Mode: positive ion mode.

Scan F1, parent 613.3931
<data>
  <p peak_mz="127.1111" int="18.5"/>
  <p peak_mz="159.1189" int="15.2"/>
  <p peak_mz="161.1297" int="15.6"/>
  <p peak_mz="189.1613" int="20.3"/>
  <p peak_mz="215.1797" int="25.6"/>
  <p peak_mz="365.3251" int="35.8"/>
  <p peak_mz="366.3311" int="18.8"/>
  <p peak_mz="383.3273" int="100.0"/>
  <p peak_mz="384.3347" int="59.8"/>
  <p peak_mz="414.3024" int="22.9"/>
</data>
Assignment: Best ion formula, uncertain: C33H57O10+. Class: Steroids and steroid derivatives. Estimated probability 0.79. Eluted at 5.1 min.
Ranked candidates for C33H56O10 [M+H]+: cholestane-3,7,12,25-tetrol-3-glucuronide, CC(CCCC(C)(C)O)C1CCC2C3C(O)CC4CC(OC5OC(C(=O)O)C(O)C(O)C5O)CCC4(C)C3CC(O)C12C 0.23; something else 0.77

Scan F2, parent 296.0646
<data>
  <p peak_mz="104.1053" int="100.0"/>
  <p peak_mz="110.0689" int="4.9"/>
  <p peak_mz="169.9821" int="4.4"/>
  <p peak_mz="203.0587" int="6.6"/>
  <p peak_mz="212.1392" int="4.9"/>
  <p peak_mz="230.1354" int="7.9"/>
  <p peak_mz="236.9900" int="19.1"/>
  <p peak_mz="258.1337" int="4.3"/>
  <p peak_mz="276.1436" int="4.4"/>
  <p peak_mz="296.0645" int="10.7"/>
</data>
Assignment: Likely Glycero-3-phosphocholine, C[N+](C)(C)CCOP(=O)([O-])OCC(O)CO (C8H20NO6P, [M+K]+). A better scan would help confirm this. Estimated probability 0.80. Eluted at 0.3 min.
Ranked candidates for C8H20NO6P [M+K]+: Glycero-3-phosphocholine, C[N+](C)(C)CCOP(=O)([O-])OCC(O)CO 0.80; something else 0.20

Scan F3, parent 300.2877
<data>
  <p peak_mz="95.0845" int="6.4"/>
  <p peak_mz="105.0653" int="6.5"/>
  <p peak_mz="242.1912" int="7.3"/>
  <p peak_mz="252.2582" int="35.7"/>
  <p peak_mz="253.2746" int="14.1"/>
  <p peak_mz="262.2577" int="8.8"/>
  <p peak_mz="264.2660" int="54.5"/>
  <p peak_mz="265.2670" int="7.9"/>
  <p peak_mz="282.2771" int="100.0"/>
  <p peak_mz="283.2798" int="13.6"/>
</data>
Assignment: Likely formula C18H37NO2 ([M+H]+, ion C18H38NO2+). A better scan would help confirm this. Estimated probability 0.84. Eluted at 5.4 min.

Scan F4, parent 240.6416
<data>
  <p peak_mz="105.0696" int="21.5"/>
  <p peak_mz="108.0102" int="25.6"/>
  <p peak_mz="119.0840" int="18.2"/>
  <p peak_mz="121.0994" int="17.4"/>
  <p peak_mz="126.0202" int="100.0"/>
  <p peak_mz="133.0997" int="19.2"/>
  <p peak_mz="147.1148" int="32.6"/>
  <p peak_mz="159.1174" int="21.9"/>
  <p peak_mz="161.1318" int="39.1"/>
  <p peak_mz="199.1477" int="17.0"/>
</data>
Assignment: Unassigned. Eluted at 4.2 min.

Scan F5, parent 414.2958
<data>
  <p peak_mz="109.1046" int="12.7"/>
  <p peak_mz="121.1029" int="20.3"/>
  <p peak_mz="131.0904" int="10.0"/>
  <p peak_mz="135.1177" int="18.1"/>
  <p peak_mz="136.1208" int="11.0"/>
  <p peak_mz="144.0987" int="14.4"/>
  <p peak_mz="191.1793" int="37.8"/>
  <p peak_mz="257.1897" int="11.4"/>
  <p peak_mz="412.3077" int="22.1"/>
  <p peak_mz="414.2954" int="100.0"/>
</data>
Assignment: Composition C26H40NO3+; not identified further. A better scan would help confirm this. Eluted at 5.1 min.

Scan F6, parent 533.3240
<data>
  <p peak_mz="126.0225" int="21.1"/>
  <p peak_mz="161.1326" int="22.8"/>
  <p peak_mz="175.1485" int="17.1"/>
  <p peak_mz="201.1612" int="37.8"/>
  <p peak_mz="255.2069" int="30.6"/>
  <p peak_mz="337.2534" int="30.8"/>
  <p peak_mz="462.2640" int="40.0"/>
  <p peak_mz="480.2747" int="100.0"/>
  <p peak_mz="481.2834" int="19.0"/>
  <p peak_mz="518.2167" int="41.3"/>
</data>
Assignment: Fragment formulas: 480.2747 C26H42NO5S+, 255.2069 C14H27N2O2+, 201.1612 C10H21N2O2+, 175.1485 C13H19+, 161.1326 C12H17+, 126.0225 C2H8NO3S+. Tentatively CC(CC(O)C(=O)NCCS(=O)(=O)O)C1CCC2C3C(O)CC4CC(O)CCC4(C)C3CCC12C (C26H45NO7S, [M+NH4]+). Estimated probability 0.56. Eluted at 4.4 min.
Ranked candidates for C26H45NO7S [M+NH4]+: CC(CC(O)C(=O)NCCS(=O)(=O)O)C1CCC2C3C(O)CC4CC(O)CCC4(C)C3CCC12C 0.56; CC(O)(CCC(=O)NCCS(=O)(=O)O)C1CCC2C3C(O)CC4CC(O)CCC4(C)C3CCC21C (in silico) 0.03; something else 0.41

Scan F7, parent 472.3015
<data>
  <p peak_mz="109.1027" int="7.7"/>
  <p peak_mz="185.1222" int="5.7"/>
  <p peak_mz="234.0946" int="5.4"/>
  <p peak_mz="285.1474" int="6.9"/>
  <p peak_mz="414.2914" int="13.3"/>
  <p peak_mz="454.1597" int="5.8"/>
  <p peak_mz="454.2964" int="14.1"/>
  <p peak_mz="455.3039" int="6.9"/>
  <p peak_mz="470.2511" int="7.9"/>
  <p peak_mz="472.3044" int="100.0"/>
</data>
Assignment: Composition C26H43NNaO5+; not identified further. A better scan would help confirm this. Eluted at 5.1 min.

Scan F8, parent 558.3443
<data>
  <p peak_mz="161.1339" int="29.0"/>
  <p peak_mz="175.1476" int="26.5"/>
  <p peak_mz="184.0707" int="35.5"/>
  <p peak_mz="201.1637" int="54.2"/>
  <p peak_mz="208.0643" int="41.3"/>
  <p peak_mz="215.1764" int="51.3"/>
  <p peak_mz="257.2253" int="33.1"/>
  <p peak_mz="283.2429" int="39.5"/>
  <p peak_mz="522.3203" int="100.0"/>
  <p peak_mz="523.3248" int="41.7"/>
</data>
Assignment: Mass differences fit 2 H2O to 522.3203. Eluted at 5.1 min.

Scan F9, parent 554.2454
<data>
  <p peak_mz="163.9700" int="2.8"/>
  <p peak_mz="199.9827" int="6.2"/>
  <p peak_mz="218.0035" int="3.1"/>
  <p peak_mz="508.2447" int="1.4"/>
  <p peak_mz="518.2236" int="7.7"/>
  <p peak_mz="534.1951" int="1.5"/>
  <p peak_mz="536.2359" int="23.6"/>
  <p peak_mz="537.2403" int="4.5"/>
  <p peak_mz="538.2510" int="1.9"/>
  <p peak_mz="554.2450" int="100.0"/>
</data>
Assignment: Best ion formula, uncertain: C29H36N3O8+. A better scan would help confirm this. Estimated probability 0.74. Eluted at 4.4 min.

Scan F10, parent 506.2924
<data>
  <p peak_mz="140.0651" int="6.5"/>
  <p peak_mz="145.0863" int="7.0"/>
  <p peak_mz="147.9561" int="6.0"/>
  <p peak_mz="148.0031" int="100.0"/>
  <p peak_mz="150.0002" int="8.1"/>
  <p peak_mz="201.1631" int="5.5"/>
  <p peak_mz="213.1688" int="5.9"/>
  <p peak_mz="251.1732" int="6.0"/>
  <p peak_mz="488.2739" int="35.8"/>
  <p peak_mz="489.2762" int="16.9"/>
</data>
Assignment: Fragments: 150.0002 C7H4NOS+, 145.0863 C7H13O3+. Likely formula C26H45NO5S ([M+Na]+, ion C26H45NNaO5S+). Class: Steroids and steroid derivatives. Estimated probability 0.92. Eluted at 5.4 min.
Ranked candidates for C26H45NO5S [M+Na]+: CC(CCC(=O)NCCS(=O)(=O)O)C1CCC2C3C(O)CC4CCCCC4(C)C3CCC12C 0.08; CC(CCC(=O)NCCS(=O)(=O)O)C1CCC2C3CCC4CC(O)CCC4(C)C3CC(C)C12 0.04; something else 0.88

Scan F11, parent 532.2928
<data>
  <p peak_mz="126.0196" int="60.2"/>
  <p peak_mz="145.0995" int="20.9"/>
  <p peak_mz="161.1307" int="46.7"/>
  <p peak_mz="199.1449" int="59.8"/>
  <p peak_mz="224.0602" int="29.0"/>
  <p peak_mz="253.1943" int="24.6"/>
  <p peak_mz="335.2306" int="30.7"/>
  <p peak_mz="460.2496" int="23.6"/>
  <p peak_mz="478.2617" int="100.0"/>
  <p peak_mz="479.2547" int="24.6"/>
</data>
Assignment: Fragments: 478.2617 C26H40NO5S+, 126.0196 C5H4NO3+. Best ion formula, uncertain: C26H46NO8S+. Estimated probability 0.77. Eluted at 3.6 min.
Ranked candidates for C26H45NO8S [M+H]+: CC(CCC(=O)NCCS(=O)(=O)O)C1CCC2(O)C3C(O)CC4CC(O)CC(O)C4(C)C3CCC12C 0.20; CCC12CCC(O)CC1C(O)C(O)C1C3CCC(C(C)CCC(=O)NCCS(=O)(=O)O)C3C(O)CC12 0.07; CC(CC(O)C(=O)NCCS(=O)(=O)O)C1CC(O)C2C3C(O)CC4CC(O)CCC4(C)C3CCC12C 0.07; something else 0.66

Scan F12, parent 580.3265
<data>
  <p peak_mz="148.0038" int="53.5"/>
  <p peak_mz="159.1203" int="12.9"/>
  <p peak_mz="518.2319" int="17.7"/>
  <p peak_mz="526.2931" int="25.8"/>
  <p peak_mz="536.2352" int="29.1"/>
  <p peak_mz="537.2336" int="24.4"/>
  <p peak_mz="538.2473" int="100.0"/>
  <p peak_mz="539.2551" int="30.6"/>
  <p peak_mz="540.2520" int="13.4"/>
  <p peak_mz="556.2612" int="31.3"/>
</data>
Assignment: Best ion formula, uncertain: C29H51NNaO7S+. A better scan would help confirm this. Much of the strong signal is not assigned to this ion. Eluted at 4.5 min.

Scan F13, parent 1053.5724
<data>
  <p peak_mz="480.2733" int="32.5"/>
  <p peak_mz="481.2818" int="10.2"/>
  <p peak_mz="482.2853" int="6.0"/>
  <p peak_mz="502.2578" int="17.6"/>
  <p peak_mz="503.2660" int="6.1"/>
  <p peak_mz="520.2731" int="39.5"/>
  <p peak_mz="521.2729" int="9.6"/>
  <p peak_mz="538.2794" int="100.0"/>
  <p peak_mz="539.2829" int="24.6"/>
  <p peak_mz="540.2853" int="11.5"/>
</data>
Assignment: Composition C52H90N2NaO14S2+; not identified further. Much of the strong signal is not assigned to this ion. Eluted at 4.4 min.

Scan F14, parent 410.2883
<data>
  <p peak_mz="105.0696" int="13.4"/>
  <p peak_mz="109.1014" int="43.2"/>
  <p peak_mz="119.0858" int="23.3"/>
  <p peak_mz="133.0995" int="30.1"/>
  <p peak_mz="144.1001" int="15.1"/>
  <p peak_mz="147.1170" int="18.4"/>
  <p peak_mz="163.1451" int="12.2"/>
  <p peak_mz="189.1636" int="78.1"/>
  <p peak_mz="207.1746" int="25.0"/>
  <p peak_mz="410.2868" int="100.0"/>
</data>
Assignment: Fragment formulas: 189.1636 C14H21+, 109.1014 C8H13+. Likely formula C23H39NO5 ([M+H]+, ion C23H40NO5+). Estimated probability 0.79. Eluted at 4.9 min.

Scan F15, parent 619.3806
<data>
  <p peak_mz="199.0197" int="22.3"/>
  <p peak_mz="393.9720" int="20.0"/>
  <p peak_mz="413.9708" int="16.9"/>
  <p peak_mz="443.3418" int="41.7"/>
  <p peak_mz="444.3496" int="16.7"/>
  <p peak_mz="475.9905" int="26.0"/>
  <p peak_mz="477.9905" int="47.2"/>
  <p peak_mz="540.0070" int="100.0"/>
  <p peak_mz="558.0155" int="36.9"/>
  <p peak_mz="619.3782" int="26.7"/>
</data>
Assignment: Best ion formula, uncertain: C33H56NaO9+. Much of the strong signal is not assigned to this ion. Eluted at 5.7 min.

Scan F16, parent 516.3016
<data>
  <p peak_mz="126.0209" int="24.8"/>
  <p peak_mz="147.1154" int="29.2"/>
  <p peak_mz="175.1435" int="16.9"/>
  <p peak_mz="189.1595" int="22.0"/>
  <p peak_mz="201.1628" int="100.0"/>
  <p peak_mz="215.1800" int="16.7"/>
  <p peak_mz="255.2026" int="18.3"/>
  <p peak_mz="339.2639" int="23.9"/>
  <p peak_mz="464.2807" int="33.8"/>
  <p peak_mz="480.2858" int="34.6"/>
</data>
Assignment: Main product ions: 201.1628 C15H21+, 147.1154 C11H15+, 126.0209 C2H8NO3S+. Best ion formula, uncertain: C26H46NO7S+. Estimated probability 0.80. Eluted at 4.8 min.
Ranked candidates for C26H45NO7S [M+H]+: CC(CCC(=O)NCCS(=O)(=O)O)C1CCC2C3(O)CCC4CC(O)CCC4(C)C3CC(O)C12C 0.15; something else 0.85

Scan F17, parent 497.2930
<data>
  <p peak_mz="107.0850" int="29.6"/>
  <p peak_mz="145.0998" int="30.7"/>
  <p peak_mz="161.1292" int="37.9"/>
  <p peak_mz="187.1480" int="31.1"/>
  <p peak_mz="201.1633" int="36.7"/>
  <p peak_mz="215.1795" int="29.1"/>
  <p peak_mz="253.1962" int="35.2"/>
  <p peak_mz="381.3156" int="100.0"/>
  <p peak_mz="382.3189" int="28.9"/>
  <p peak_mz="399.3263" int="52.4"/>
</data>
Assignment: Likely CC(CCCC(C)(O)COS(=O)(=O)O)C1CCC2C3C(O)CC4CC(O)CCC4(C)C3CC(O)C12C or a close isomer (C27H48O8S, [M+H-2H2O]+). Class: Steroids and steroid derivatives. Estimated probability 0.77. Eluted at 5.0 min.

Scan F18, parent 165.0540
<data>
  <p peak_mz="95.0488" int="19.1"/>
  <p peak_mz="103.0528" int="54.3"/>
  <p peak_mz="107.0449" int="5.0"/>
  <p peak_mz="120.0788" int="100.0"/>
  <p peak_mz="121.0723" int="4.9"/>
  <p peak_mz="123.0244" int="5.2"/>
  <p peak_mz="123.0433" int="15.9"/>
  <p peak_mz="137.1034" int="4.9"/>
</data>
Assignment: Fragment formulas: 123.0433 C7H7O2+, 103.0528 C8H7+, 95.0488 C6H7O+. Best ion formula, uncertain: C9H9O3+. Much of the strong signal is not assigned to this ion. Eluted at 0.4 min.

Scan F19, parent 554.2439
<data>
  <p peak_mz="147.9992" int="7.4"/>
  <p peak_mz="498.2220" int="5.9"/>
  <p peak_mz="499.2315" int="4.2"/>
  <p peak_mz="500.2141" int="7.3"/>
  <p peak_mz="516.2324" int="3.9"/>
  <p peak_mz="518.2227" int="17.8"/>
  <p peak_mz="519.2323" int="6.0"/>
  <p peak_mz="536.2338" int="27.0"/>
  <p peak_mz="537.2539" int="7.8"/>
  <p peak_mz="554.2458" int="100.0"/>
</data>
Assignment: Fragments: 536.2338 C30H32F2N3O4+, 518.2227 C30H30F2N3O3+, 500.2141 C30H28F2N3O2+, 499.2315 C29H33F2O5+. Best ion formula, uncertain: C30H34F2N3O5+. Estimated probability 0.52. Eluted at 3.9 min.

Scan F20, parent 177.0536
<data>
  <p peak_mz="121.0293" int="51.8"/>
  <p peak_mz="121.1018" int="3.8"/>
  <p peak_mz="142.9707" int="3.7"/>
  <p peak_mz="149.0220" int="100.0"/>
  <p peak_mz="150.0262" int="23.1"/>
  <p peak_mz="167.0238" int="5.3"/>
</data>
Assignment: Tentatively Monoethyl phthalate, CCOC(=O)c1ccccc1C(=O)O (C10H10O4, [M+H-H2O]+). Estimated probability 0.60. Eluted at 4.9 min.
Ranked candidates for C10H10O4 [M+H-H2O]+: Monoethyl phthalate, CCOC(=O)c1ccccc1C(=O)O 0.60; something else 0.40

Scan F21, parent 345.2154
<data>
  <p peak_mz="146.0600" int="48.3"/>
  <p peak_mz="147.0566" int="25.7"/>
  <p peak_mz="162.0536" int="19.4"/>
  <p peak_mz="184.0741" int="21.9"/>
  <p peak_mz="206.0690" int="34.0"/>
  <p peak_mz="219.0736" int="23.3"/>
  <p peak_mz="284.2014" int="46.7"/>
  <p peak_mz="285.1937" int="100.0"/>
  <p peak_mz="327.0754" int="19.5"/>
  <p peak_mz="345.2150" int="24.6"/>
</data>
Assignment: Likely formula C20H28N2O3 ([M+H]+, ion C20H29N2O3+). Estimated probability 0.81. Eluted at 5.0 min.

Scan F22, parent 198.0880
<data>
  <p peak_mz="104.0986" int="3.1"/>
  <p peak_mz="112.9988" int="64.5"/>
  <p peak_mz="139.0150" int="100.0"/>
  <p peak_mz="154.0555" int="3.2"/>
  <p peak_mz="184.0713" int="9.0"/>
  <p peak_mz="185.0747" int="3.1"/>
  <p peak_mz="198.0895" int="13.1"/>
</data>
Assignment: Tentative formulas, best first: C6H17NO4P+ (58% of fragment height). Mass differences fit C3H9N to 139.0150. Eluted at 0.3 min.

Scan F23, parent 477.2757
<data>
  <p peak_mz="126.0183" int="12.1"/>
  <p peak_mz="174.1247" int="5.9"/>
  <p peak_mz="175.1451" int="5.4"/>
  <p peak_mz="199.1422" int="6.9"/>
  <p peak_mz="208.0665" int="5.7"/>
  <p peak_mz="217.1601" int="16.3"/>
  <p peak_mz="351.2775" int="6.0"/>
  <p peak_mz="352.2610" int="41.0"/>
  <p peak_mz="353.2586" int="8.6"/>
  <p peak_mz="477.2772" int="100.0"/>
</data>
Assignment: Tentative formulas, best first: C26H41N2O4S+ (88% of fragment height). Eluted at 3.8 min.

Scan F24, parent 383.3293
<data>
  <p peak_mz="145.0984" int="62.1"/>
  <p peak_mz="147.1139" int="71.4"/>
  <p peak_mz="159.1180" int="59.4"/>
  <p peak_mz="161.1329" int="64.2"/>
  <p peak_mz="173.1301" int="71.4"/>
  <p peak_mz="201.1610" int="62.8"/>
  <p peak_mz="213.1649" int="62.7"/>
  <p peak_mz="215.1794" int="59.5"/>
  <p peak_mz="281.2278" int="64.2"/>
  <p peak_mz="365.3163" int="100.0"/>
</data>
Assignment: Likely formula C27H46O3 ([M+H-2H2O]+, ion C27H43O+). Estimated probability 0.77. Eluted at 5.5 min.
Ranked candidates for C27H46O3 [M+H-2H2O]+: CC(C)=CCCC(C)C1CCC2C3C(O)CC4CC(O)CCC4(C)C3CC(O)C12C 0.11; something else 0.89

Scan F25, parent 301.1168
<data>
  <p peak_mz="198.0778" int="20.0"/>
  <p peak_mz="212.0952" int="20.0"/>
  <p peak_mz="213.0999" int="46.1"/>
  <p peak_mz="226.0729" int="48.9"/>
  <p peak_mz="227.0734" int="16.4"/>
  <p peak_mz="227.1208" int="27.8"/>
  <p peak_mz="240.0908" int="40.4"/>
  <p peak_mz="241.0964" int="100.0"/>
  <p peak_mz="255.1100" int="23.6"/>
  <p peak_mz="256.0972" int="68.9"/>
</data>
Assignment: Assigned ions: 256.0972 C15H14NO3+, 255.1100 C15H15N2O2+, 241.0964 C14H13N2O2+. Likely formula C16H16N2O4 ([M+H]+, ion C16H17N2O4+). Estimated probability 0.71. Eluted at 3.3 min.
Ranked candidates for C16H16N2O4 [M+H]+: C=CC1=C(C)C(=CC2=NC(=O)C(CCC(=O)O)=C2C)NC1=O 0.14; CCc1cc(=O)n(C)c2c1C(=O)C1=C(NC(O)C=C1C)C2=O 0.04; something else 0.82

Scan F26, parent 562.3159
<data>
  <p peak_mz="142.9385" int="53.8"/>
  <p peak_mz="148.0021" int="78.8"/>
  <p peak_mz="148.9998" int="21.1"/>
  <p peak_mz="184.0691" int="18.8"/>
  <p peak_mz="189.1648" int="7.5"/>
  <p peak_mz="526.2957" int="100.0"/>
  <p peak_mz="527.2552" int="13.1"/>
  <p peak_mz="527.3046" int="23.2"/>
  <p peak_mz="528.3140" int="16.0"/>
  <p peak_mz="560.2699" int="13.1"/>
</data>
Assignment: Best ion formula, uncertain: C29H49NNaO6S+. Estimated probability 0.54. Eluted at 5.4 min.

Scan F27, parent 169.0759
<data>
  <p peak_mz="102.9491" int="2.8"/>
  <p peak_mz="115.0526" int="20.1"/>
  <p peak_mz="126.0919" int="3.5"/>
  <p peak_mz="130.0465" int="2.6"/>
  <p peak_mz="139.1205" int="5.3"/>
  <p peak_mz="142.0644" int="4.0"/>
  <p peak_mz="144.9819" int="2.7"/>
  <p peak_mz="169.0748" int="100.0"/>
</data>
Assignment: Tentatively Norharman, c1ccc2c(c1)[nH]c1cnccc12 or a related isomer (C11H8N2, [M+H]+). Estimated probability 0.56. Eluted at 2.6 min.
Ranked candidates for C11H8N2 [M+H]+: Norharman, c1ccc2c(c1)[nH]c1cnccc12 0.20; Carboline, c1ccc2c(c1)[nH]c1ncccc12 0.12; something else 0.68

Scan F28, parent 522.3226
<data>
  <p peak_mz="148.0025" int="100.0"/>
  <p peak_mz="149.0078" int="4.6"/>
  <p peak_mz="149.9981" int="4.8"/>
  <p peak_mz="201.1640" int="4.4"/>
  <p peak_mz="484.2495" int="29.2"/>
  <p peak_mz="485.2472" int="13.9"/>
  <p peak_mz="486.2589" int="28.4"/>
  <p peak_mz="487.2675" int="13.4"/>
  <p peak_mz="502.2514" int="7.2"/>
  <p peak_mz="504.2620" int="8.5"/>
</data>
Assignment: Likely formula C29H51NO7S ([M+H-2H2O]+, ion C29H48NO5S+). Class: Steroids and steroid derivatives. A better scan would help confirm this. Estimated probability 0.74. Eluted at 4.5 min.

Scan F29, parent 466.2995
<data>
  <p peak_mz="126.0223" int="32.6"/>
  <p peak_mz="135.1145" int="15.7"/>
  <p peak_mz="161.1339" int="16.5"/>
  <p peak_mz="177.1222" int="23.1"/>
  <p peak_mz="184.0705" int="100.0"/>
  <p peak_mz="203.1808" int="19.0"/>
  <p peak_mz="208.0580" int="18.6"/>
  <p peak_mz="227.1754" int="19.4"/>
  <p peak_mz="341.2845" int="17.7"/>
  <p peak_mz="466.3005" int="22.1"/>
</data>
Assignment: Not annotated. Eluted at 5.3 min.

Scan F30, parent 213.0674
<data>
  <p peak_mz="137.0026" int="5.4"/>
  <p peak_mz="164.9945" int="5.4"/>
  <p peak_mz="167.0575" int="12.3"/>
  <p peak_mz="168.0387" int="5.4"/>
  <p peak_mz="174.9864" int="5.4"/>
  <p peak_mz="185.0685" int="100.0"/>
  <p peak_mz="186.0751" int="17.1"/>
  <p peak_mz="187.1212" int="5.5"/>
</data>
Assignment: Composition C12H9N2O2+; not identified further. A better scan would help confirm this. Eluted at 2.6 min.

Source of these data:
Source given for the study: animalia
MS platform: maXis
Preparation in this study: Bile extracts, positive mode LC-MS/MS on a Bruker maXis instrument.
Method: positive mode LC-MS/MS, maXis
Material: bile
Data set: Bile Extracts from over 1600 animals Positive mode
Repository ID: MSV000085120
